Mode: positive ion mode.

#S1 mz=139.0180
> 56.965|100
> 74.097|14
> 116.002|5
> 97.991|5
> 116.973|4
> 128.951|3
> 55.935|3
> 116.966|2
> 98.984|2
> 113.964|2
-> Reads as inorganic or metal-containing ion. (p = 0.80). RT 222 s.

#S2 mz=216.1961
> 163.149|100 C12H19+ (loss of 2 H2O + NH3)
> 83.086|58 C6H11+
> 181.158|47 C12H21O+ (loss of H2O + NH3)
> 121.101|41 C9H13+ (loss of C3H13NO2)
> 151.939|35
> 192.884|31
> 80.948|28
> 139.896|26
> 57.034|21 C3H5O+
-> Tentatively gamma-Dodecalactone, CCCCCCCCC1CCC(=O)O1 (C12H22O2, [M+NH4]+). Likely class: Lactones. (p = 0.61). RT 223 s.
Candidates for C12H22O2 [M+NH4]+, with the chance of each: 61% gamma-Dodecalactone, CCCCCCCCC1CCC(=O)O1; 39% none of these

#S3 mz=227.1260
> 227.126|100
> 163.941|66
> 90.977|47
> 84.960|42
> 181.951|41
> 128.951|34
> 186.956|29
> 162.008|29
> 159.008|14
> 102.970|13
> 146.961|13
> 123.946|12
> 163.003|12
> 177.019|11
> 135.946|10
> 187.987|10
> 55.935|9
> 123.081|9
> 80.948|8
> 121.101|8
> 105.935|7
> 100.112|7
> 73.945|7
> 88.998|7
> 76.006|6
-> Reads as inorganic or metal-containing ion. (p = 0.80). RT 224 s.

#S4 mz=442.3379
> 59.050|100 C3H7O+
> 117.091|35 C6H13O2+
> 175.133|12 C9H19O3+
> 57.034|7 C3H5O+
> 425.310|3
> 402.030|2
> 413.071|2
-> Likely PPG (7), CC(O)COC(C)COC(C)COC(C)COC(C)COC(C)COC(C)CO (C21H44O8, [M+NH4]+). Likely class: Organooxygen compounds. (p = 0.85). RT 224 s.
Candidates for C21H44O8 [M+NH4]+, with the chance of each: 85% PPG (7), CC(O)COC(C)COC(C)COC(C)COC(C)COC(C)COC(C)CO; 3% CC(O)COCC(C)OCC(C)OCC(C)OCC(C)OCC(C)OCC(C)O; 12% none of these

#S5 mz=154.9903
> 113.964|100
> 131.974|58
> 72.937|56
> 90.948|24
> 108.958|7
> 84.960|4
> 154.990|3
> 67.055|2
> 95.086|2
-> Reads as inorganic or metal-containing ion. (p = 0.80). RT 227 s.

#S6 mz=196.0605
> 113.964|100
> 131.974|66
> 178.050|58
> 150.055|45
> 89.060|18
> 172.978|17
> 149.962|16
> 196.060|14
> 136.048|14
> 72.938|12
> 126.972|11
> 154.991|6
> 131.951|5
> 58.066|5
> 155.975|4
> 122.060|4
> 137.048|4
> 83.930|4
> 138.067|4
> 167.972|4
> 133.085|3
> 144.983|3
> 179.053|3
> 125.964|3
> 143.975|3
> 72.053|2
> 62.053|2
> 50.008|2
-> Ion formula probably C9H10NO4+. This spectrum alone may not be enough to confirm it. Much of the strong signal is not assigned to this ion. RT 228 s.

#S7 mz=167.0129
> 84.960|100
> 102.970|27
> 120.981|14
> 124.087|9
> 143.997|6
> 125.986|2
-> Likely calcium adduct ion: CaC5H7N2O2+. (p = 0.89). RT 229 s.

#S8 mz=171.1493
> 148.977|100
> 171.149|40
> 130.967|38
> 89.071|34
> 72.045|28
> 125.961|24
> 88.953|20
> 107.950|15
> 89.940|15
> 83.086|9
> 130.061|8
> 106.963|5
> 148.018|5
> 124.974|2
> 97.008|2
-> Ion formula probably C9H19N2O+. Much of the strong signal is not assigned to this ion. RT 230 s.

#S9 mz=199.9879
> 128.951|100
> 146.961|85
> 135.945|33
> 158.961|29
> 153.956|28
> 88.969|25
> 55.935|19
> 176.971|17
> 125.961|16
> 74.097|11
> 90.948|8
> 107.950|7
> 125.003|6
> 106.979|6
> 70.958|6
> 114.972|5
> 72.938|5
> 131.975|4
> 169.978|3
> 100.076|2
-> Reads as inorganic or metal-containing ion. (p = 0.80). RT 230 s.

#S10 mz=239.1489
> 89.060|100 C4H9O2+
> 133.086|34 C6H13O3+
> 105.033|22 C7H5O+
> 163.075|10
> 91.926|5
> 80.946|5
> 65.996|4
-> Likely pentaethylene glycol, OCCOCCOCCOCCOCCO (C10H22O6, [M+H]+). Likely class: Organooxygen compounds. (p = 0.81). RT 232 s.
Candidates for C10H22O6 [M+H]+, with the chance of each: 81% pentaethylene glycol, OCCOCCOCCOCCOCCO; 19% none of these

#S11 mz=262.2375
> 262.237|100 C14H32NO3+ (precursor)
> 214.216|46 C13H28NO+ (loss of CH4O2)
> 203.125|12
> 74.060|9 C3H8NO+
> 122.081|6 C4H12NO3+
> 88.076|5 C4H10NO+
> 58.066|5 C3H8N+
> 56.050|5 C3H6N+
> 90.977|3
> 118.086|2 C5H12NO2+
> 57.070|2 C4H9+
> 91.054|2
> 215.220|2
> 164.858|1
> 116.004|1
-> Tentatively N,N-bis(2-hydroxyethyl)decan-1-amine oxide, CCCCCCCCCC[N+]([O-])(CCO)CCO or a related isomer (C14H31NO3, [M+H]+). (p = 0.63). RT 233 s.
Candidates for C14H31NO3 [M+H]+, with the chance of each: 63% N,N-bis(2-hydroxyethyl)decan-1-amine oxide, CCCCCCCCCC[N+]([O-])(CCO)CCO; 37% none of these

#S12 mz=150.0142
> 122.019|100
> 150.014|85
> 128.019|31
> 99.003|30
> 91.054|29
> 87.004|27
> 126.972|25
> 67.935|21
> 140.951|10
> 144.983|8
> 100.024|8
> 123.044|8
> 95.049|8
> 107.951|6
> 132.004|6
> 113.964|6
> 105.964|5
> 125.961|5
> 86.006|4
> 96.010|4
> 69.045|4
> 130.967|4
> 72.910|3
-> Mass differences fit CO to 122.019. RT 234 s.

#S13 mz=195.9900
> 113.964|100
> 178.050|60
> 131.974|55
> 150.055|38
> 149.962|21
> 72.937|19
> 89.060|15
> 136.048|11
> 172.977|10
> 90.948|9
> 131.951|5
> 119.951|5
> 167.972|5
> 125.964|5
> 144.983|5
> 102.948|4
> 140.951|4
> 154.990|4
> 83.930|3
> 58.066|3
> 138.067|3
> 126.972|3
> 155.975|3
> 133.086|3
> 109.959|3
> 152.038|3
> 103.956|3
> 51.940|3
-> Reads as inorganic or metal-containing ion. (p = 0.80). RT 234 s.

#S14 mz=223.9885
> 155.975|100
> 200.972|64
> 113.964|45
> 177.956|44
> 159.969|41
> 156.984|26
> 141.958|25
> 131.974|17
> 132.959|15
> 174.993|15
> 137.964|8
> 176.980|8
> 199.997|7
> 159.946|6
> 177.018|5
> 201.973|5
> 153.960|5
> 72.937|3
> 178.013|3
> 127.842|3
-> Reads as inorganic or metal-containing ion. (p = 0.80). RT 234 s.

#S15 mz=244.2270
> 226.217|100 C14H28NO+ (loss of H2O)
> 244.228|42 C14H30NO2+ (precursor)
> 100.076|15 C5H10NO+
> 227.220|5
> 226.181|4
> 112.051|4
> 83.086|3
> 70.065|2
> 86.060|2
> 88.076|2
> 230.763|2
-> Likely formula C14H29NO2 ([M+H]+, ion C14H30NO2+). (p = 0.83). RT 235 s.

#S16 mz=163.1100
> 107.049|100 C7H7O+ (loss of C4H8)
> 135.080|53 C9H11O+ (loss of C2H4)
> 139.982|28
> 163.112|25 C11H15O+ (precursor)
> 116.966|16
> 140.030|7
> 84.960|6
> 100.025|6
> 105.034|5 C7H5O+ (loss of C4H10)
> 80.945|4
> 108.053|3
> 113.964|3
> 136.084|3
-> Likely formula C11H14O ([M+H]+, ion C11H15O+). (p = 0.88). RT 235 s.

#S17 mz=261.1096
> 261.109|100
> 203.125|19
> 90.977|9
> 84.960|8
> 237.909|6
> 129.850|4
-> Composition C13H18NaO4+; not identified further. Another ion of the same compound would help confirm this. RT 236 s.

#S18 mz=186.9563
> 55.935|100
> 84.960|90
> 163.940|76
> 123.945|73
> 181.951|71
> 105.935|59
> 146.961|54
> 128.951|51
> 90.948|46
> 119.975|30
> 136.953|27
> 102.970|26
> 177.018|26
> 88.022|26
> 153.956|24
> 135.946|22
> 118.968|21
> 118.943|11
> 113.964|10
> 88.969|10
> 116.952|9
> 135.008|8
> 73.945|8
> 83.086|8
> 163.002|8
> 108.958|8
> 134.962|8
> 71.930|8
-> Reads as inorganic or metal-containing ion. (p = 0.80). RT 238 s.

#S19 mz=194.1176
> 194.118|100 C11H16NO2+ (precursor)
> 135.044|60 C8H7O2+ (loss of C3H9N)
> 58.066|15 C3H8N+
> 89.060|5
> 107.049|2
> 136.047|2
-> Likely formula C11H16NO2 ([M]+, ion C11H16NO2+). (p = 0.88). RT 239 s.
Candidates for C11H16NO2 [M]+, with the chance of each: 53% (4-carboxyphenyl)methyl-trimethylazanium, C[N+](C)(C)Cc1ccc(C(=O)O)cc1; 6% (3-carboxyphenyl)methyl-trimethylazanium, C[N+](C)(C)Cc1cccc(C(=O)O)c1; 41% none of these

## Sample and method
Mass spectrometer: Q Exactive
Preparation in this study: DDA LC-MS/MS on Q Exactive; plasma (NIST SRM 1950) alone or spiked with PEG or swab extract.
Run type: standard
Material: polyethylene glycol
Method: DDA, Q Exactive
Project: KendrickMassFilter EvaluationDataset PUBLIC
